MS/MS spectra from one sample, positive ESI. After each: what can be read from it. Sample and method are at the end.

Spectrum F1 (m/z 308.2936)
95.0854 ... 31 C7H11+, 97.1011 ... 18 C7H13+, 109.1010 ... 30 C8H13+, 111.1167 ... 11 C8H15+, 114.0912 ... 14 C6H12NO+, 121.1010 ... 16 C9H13+, 123.1166 ... 20 C9H15+, 128.1067 ... 13 C7H14NO+, 133.1009 ... 12 C10H13+, 135.1166 ... 15 C10H15+, 137.1321 ... 13 C10H17+, 142.1223 ... 10 C8H16NO+, 147.1165 ... 13 C11H15+, 149.1323 ... 12 C11H17+, 161.1322 ... 13 C12H17+, 163.1478 ... 11 C12H19+, 175.1477 ... 12, 177.1634 ... 10 C13H21+, 191.1792 ... 9 C14H23+, 273.2570 ... 73 C20H33+ (loss of H2O + NH3), 291.2677 ... 100 C20H35O+ (loss of NH3), 308.2942 ... 81 C20H38NO+ precursor
Best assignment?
Probably FA 20:2 amide, C20H37NO, as [M+H]+. Retention 970 s.

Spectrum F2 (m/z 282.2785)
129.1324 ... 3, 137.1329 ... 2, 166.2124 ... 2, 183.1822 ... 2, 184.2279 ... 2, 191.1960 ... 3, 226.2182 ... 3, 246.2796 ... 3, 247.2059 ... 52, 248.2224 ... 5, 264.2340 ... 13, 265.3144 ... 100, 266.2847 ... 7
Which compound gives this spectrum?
Composition C18H36NO+; not identified further. A better scan would help confirm this. Some main peaks are unassigned, so the spectrum may be mixed. Retention 961 s.

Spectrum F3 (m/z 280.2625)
95.0855 ... 20 C7H11+, 97.1011 ... 10 C7H13+, 109.1011 ... 20 C8H13+, 114.0912 ... 9 C6H12NO+, 121.1010 ... 10 C9H13+, 123.1166 ... 12 C9H15+, 128.1067 ... 9 C7H14NO+, 133.1010 ... 10 C10H13+, 135.1166 ... 10 C10H15+, 137.1322 ... 8 C10H17+, 142.1224 ... 7 C8H16NO+, 147.1166 ... 9 C11H15+, 149.1323 ... 10 C11H17+, 151.1480 ... 8 C11H19+, 161.1322 ... 9, 163.1478 ... 9 C12H19+, 165.1635 ... 10 C12H21+, 175.1479 ... 9, 179.1791 ... 9 C13H23+, 245.2259 ... 69 C18H29+ (loss of H2O + NH3), 263.2366 ... 86 C18H31O+ (loss of NH3), 280.2630 ... 100 C18H34NO+ precursor
What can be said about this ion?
Probably FA 18:2 amide, C18H33NO, as [M+H]+. Retention 962 s.

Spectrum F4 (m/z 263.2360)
93.0697 ... 2 C7H9+, 95.0854 ... 11 C7H11+, 97.1011 ... 1 C7H13+, 107.0854 ... 2 C8H11+, 109.1010 ... 11 C8H13+, 119.0853 ... 2 C9H11+, 121.1009 ... 4 C9H13+, 123.1166 ... 8 C9H15+, 133.1009 ... 4 C10H13+, 135.1166 ... 4 C10H15+, 137.1321 ... 4 C10H17+, 147.1165 ... 3 C11H15+, 149.1321 ... 4 C11H17+, 151.1478 ... 3 C11H19+, 161.1321 ... 3 C12H17+, 163.1477 ... 3 C12H19+, 165.1633 ... 3 C12H21+ (loss of C6H10O), 175.1476 ... 4 C13H19+ (loss of C5H12O), 179.1791 ... 1 C13H23+ (loss of C5H8O), 189.1633 ... 2 C14H21+ (loss of C4H10O), 245.2257 ... 21 C18H29+ (loss of H2O), 263.2363 ... 100 C18H31O+ precursor
Identity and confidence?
Composition C18H31O+; not identified further. Class: Fatty Acyls. Retention 978 s.

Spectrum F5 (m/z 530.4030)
93.0698 ... 8 C7H9+, 95.0849 ... 4 C7H11+, 103.0387 ... 8 C4H7O3+, 119.0854 ... 5 C9H11+, 121.0645 ... 69 C8H9O+, 121.1003 ... 4 C9H13+, 122.0663 ... 4, 133.0856 ... 100, 147.0801 ... 12 C10H11O+, 149.0952 ... 5 C10H13O+, 165.0906 ... 78 C10H13O2+, 177.1119 ... 19, 191.1067 ... 4 C12H15O2+, 209.1166 ... 30 C12H17O3+, 247.2047 ... 38 C17H27O+, 271.1532 ... 7 C14H23O5+, 291.2312 ... 62 C19H31O2+, 315.1755 ... 4, 359.2051 ... 33 C18H31O7+, 389.2989 ... 15, 485.3390 ... 8, 530.3989 ... 6 C29H56NO7+ precursor
Which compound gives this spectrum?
Tentative composition C29H56NO7+. Retention 980 s.
Ranked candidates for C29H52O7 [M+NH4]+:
  CCCCCCCCCc1ccc(OCCOCCOCCOCCOCCOCCOCC)cc1: 7%
  CCCCCCCCCCCc1ccc(OCCOCCOCCOCCOCCOCCO)cc1 (in silico): 3%
  CC(C)OCCOCCOCCOCCOCCOCCOc1ccc(C(C)(C)CC(C)(C)C)cc1 (in silico): 3%
  something else: 87%

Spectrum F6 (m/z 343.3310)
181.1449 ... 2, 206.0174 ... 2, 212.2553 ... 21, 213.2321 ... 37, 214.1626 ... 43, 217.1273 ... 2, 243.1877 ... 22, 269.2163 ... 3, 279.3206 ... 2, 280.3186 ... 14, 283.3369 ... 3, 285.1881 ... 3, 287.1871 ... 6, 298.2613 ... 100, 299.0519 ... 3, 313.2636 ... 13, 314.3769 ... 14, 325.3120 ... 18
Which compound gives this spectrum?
Tentative composition C20H43N2O2+. Retention 1001 s.

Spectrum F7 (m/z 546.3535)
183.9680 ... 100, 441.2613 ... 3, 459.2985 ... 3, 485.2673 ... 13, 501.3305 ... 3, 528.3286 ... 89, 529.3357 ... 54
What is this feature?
Composition C28H53NO7P+; not identified further. A better scan would help confirm this. Some main peaks are unassigned, so the spectrum may be mixed. Retention 1003 s.

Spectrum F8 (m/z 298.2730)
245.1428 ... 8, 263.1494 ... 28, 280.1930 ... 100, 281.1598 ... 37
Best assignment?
Composition C18H36NO2+; not identified further. A better scan would help confirm this. Some main peaks are unassigned, so the spectrum may be mixed. Retention 984 s.

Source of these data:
Species: Mus musculus
Acquired on: LTQ Orbitrap Velos
Study design: Lipidomics of C57BL/6J mouse cortex after infection with wild-type West Nile virus, an E218A mutant, or mock inoculation with PBS. Samples were collected at 1, 2, 4 and 6 days after infection with 5 mice per group.
Run details: material: brain cortex; treatment: West Nile virus E218A mutant; method: LC-MS/MS lipidomics, positive mode, C18 150 mm; strain: C57BL/6J; extract: MPLEx chloroform/methanol, lipid phase; time: 4 days
Data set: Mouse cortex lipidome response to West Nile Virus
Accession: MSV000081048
